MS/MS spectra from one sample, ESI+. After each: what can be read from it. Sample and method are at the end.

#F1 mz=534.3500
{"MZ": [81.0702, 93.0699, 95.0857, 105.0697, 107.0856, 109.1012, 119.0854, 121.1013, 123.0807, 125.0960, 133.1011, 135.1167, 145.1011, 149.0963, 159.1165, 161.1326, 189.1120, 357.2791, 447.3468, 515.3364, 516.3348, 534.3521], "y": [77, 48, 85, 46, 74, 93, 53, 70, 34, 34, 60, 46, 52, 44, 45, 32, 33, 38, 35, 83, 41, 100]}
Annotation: Fragments with one fitting formula: 161.1326 C12H17+, 159.1165 C12H15+, 145.1011 C11H13+, 135.1167 C10H15+, 119.0854 C9H11+, 109.1012 C8H13+, 107.0856 C8H11+, 105.0697 C8H9+, 95.0857 C7H11+, 93.0699 C7H9+, 81.0702 C6H9+. No confident formula. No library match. Eluted at 4.3 min.

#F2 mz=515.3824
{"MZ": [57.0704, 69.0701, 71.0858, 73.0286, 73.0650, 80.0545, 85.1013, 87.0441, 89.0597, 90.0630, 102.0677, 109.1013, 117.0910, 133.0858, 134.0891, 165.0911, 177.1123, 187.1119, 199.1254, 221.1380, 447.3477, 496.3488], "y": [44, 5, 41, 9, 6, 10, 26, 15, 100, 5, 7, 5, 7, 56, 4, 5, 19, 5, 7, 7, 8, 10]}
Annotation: Fragments with one fitting formula: 89.0597 C4H9O2+, 87.0441 C4H7O2+, 85.1013 C6H13+, 73.0286 C3H5O2+, 71.0858 C5H11+, 69.0701 C5H9+, 57.0704 C4H9+. No confident formula. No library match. Eluted at 5.4 min.

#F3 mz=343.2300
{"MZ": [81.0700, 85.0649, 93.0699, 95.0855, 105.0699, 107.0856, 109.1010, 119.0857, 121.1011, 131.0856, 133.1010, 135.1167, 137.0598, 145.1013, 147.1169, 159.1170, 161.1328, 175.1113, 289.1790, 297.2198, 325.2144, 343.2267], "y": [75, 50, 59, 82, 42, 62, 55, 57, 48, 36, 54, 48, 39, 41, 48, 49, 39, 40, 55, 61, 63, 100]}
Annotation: Fragments with one fitting formula: 135.1167 C10H15+, 131.0856 C10H11+, 119.0857 C9H11+, 109.1010 C8H13+, 107.0856 C8H11+, 105.0699 C8H9+, 95.0855 C7H11+, 93.0699 C7H9+, 81.0700 C6H9+. No confident formula. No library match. Eluted at 3.7 min.

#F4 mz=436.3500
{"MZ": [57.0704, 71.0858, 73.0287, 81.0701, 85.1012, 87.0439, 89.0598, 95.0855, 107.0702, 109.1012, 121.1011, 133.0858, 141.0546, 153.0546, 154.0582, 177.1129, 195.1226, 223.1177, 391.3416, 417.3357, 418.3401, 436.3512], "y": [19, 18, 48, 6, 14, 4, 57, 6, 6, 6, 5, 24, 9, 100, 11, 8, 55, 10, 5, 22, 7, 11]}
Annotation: Fragments with one fitting formula: 109.1012 C8H13+, 107.0702 C4H11O3+, 95.0855 C7H11+, 89.0598 C4H9O2+, 85.1012 C6H13+, 81.0701 C6H9+, 73.0287 C3H5O2+, 71.0858 C5H11+, 57.0704 C4H9+. No confident formula. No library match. Eluted at 5.8 min.

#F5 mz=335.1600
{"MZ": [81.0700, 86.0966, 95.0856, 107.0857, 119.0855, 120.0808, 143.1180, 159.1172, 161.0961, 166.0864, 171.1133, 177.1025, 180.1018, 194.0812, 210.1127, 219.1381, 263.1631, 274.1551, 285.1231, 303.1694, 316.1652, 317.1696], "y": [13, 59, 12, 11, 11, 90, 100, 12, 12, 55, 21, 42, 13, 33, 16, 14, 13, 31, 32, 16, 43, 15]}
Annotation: Fragments with one fitting formula: 159.1172 C12H15+, 120.0808 C8H10N+, 119.0855 C9H11+, 107.0857 C8H11+, 95.0856 C7H11+, 86.0966 C5H12N+, 81.0700 C6H9+. Ranked ion formulas (unconfirmed): C17H23N2O5+ (score 0.34, explains 90%). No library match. Eluted at 2.5 min.

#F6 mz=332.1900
{"MZ": [81.0700, 93.0698, 95.0855, 107.0855, 109.1011, 145.1010, 147.1166, 149.0961, 149.1324, 159.1167, 173.1323, 201.1272, 211.1117, 219.1379, 237.1474, 255.1584, 267.1739, 268.1774, 269.1893, 285.1844, 315.1609, 332.1908], "y": [34, 27, 46, 35, 25, 26, 25, 36, 26, 31, 49, 32, 38, 58, 38, 47, 100, 25, 32, 59, 29, 32], "label": ["C6H9+", "C7H9+", "C7H11+", "C8H11+", "C8H13+", "C11H13+", "C11H15+", "C10H13O+", "C11H17+", "C12H15+", "C13H17+", "C14H17O+", "", "C14H19O2+", "C14H21O3+ (C2H9NOS lost)", "C14H23O4+ (C2H7NS lost)", "", "", "", "", "C16H27O4S+ (NH3 lost)", "C16H30NO4S+ (precursor)"]}
Annotation: Best ion formula, uncertain: C16H30NO4S+. A better scan would help confirm this. Eluted at 3.2 min.

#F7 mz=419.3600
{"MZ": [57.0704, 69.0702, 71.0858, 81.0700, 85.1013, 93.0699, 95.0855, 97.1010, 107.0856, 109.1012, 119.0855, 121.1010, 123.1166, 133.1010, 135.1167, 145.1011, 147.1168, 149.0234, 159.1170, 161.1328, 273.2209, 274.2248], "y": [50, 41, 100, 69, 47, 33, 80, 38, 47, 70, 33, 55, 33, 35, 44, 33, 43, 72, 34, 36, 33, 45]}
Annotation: Fragments with one fitting formula: 161.1328 C12H17+, 159.1170 C12H15+, 147.1168 C11H15+, 145.1011 C11H13+, 135.1167 C10H15+, 123.1166 C9H15+, 119.0855 C9H11+, 109.1012 C8H13+, 107.0856 C8H11+, 97.1010 C7H13+, 95.0855 C7H11+, 93.0699 C7H9+, 85.1013 C6H13+, 81.0700 C6H9+, 71.0858 C5H11+, 69.0702 C5H9+, 57.0704 C4H9+. No confident formula. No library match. Eluted at 4.9 min.

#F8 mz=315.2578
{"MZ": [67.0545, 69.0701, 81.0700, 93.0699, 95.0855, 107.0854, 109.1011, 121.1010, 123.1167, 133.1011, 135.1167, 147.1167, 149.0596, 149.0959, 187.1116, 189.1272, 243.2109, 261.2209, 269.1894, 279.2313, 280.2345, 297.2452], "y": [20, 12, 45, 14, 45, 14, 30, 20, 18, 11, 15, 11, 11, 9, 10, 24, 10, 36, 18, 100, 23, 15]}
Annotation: Fragments with one fitting formula: 123.1167 C9H15+, 109.1011 C8H13+, 107.0854 C8H11+, 95.0855 C7H11+, 93.0699 C7H9+, 81.0700 C6H9+, 69.0701 C5H9+, 67.0545 C5H7+. No confident formula. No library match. Eluted at 4.7 min.

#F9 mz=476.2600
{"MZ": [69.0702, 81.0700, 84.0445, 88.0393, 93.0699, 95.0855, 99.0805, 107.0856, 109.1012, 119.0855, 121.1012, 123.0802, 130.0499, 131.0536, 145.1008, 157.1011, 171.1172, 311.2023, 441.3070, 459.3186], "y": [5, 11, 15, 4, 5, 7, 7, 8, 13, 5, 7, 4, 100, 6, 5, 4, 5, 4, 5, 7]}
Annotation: Fragments with one fitting formula: 171.1172 C13H15+, 130.0499 C5H8NO3+, 119.0855 C9H11+, 109.1012 C8H13+, 107.0856 C8H11+, 95.0855 C7H11+, 93.0699 C7H9+, 84.0445 C4H6NO+, 81.0700 C6H9+, 69.0702 C5H9+. No confident formula. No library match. Eluted at 3.1 min.

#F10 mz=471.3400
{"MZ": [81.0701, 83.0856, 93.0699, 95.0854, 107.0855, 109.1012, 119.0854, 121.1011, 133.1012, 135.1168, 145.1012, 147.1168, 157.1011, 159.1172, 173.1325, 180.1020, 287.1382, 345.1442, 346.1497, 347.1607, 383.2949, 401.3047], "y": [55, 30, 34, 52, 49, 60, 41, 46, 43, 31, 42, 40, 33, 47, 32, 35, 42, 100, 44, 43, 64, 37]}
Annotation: Fragments with one fitting formula: 173.1325 C13H17+, 159.1172 C12H15+, 157.1011 C12H13+, 147.1168 C11H15+, 145.1012 C11H13+, 135.1168 C10H15+, 119.0854 C9H11+, 109.1012 C8H13+, 107.0855 C8H11+, 95.0854 C7H11+, 93.0699 C7H9+, 83.0856 C6H11+, 81.0701 C6H9+. No confident formula. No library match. Eluted at 3.3 min.

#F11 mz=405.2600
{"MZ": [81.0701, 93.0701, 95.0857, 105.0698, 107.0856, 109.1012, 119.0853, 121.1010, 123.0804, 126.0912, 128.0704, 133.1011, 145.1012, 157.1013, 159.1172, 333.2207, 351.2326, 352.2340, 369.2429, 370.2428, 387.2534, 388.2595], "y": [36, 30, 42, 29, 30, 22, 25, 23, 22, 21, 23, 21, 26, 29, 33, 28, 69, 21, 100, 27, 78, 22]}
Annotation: Fragments with one fitting formula: 159.1172 C12H15+, 157.1013 C12H13+, 145.1012 C11H13+, 119.0853 C9H11+, 109.1012 C8H13+, 107.0856 C8H11+, 105.0698 C8H9+, 95.0857 C7H11+, 93.0701 C7H9+, 81.0701 C6H9+. No confident formula. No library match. Eluted at 3.0 min.

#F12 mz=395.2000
{"MZ": [81.0701, 95.0855, 120.0808, 124.0757, 212.1070, 226.1226, 270.1126, 271.1200, 272.1270, 273.1313, 395.1971], "y": [5, 5, 7, 15, 6, 8, 5, 100, 77, 11, 43], "label": ["C6H9+", "C7H11+", "C8H10N+", "C7H10NO+", "C14H14NO+", "C15H16NO+", "C16H16NO3+", "C16H17NO3+•", "C16H18NO3+", "", "C23H27N2O4+ (precursor)"]}
Annotation: Best ion formula, uncertain: C23H27N2O4+. Eluted at 3.8 min.

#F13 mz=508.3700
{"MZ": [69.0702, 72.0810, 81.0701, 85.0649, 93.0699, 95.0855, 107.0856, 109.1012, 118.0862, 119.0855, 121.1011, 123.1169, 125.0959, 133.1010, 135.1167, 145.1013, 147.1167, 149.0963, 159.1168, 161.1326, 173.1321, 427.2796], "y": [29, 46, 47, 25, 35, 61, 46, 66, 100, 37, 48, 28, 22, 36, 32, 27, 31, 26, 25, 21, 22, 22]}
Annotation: Fragments with one fitting formula: 173.1321 C13H17+, 161.1326 C12H17+, 159.1168 C12H15+, 147.1167 C11H15+, 145.1013 C11H13+, 135.1167 C10H15+, 123.1169 C9H15+, 119.0855 C9H11+, 118.0862 C5H12NO2+, 109.1012 C8H13+, 107.0856 C8H11+, 95.0855 C7H11+, 93.0699 C7H9+, 81.0701 C6H9+, 72.0810 C4H10N+, 69.0702 C5H9+. No confident formula. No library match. Eluted at 4.1 min.

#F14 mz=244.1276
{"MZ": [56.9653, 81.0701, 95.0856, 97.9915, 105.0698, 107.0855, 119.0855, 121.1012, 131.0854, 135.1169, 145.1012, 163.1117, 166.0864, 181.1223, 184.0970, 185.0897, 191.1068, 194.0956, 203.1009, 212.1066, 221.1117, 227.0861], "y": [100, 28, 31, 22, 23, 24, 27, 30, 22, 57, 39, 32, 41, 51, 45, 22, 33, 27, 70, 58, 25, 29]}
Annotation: Fragments with one fitting formula: 81.0701 C6H9+. No confident formula. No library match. Eluted at 2.5 min.

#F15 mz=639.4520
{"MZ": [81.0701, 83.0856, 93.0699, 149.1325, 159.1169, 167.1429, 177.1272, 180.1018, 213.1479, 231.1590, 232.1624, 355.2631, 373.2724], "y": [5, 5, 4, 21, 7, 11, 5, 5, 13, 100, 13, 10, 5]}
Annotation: Fragments with one fitting formula: 159.1169 C12H15+, 149.1325 C11H17+, 83.0856 C6H11+. No confident formula. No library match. Eluted at 3.9 min.

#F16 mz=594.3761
{"MZ": [180.1022, 309.3247, 310.3087, 311.3130, 327.3359, 328.3408, 451.3551, 452.3578], "y": [11, 33, 100, 26, 24, 5, 27, 5], "label": ["C10H14NO2+", "", "C20H40NO+", "", "", "", "C24H52O5P+", ""]}
Annotation: Best ion formula, uncertain: C29H57NO9P+. Likely class: Glycerophospholipids. Eluted at 6.2 min.
Candidates for C29H56NO9P [M+H]+, with the chance of each: CCCCCCCCCCCCCCCCCC(=O)NCCOP(=O)(O)OCC(COC(=O)CC)OC(=O)CC: 0.39 | CCCCCCCCCCCCCCCCCC(=O)NCCOP(=O)(O)OCC(COC(C)=O)OC(=O)CCC: 0.19 | CCCCCCCCCCCCCCCCCC(=O)NCCOP(=O)(O)OCC(COC(=O)CCC)OC(C)=O: 0.11 | other: 0.31

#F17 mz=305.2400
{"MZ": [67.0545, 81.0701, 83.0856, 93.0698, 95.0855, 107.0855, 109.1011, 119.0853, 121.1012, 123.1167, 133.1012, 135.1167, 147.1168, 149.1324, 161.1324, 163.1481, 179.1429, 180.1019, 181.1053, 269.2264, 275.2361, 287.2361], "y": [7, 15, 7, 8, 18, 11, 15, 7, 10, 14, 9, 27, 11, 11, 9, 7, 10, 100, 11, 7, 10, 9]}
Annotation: Fragments with one fitting formula: 95.0855 C7H11+, 93.0698 C7H9+, 83.0856 C6H11+, 81.0701 C6H9+, 67.0545 C5H7+. No confident formula. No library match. Eluted at 4.4 min.

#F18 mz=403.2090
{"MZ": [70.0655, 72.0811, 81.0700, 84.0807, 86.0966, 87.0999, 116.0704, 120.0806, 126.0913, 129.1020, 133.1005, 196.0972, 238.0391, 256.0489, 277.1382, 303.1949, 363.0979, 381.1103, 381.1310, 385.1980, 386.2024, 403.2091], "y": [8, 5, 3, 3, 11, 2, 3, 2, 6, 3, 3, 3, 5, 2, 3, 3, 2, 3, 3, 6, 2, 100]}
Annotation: Precursor loses H2O to 385.1980. Fragments with one fitting formula: 120.0806 C8H10N+, 116.0704 C5H10NO2+, 86.0966 C5H12N+, 84.0807 C5H10N+, 81.0700 C6H9+, 72.0811 C4H10N+, 70.0655 C4H8N+. Ranked ion formulas (unconfirmed): C18H31N2O8+ (score 0.14, explains 70%). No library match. Eluted at 2.6 min.

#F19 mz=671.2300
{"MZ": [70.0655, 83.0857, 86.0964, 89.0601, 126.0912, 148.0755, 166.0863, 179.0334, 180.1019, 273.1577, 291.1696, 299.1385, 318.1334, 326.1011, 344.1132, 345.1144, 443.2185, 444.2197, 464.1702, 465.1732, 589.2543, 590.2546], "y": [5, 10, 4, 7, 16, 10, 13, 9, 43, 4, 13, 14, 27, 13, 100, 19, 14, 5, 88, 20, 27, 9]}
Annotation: Fragments with one fitting formula: 89.0601 C4H9O2+, 83.0857 C6H11+. No confident formula. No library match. Eluted at 3.6 min.

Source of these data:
Source: Rattus norvegicus
Instrument: Q Exactive
Study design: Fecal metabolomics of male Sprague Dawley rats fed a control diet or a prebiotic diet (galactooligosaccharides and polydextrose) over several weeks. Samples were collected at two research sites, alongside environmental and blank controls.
Run details: material: feces
Study: ONR RatStudy
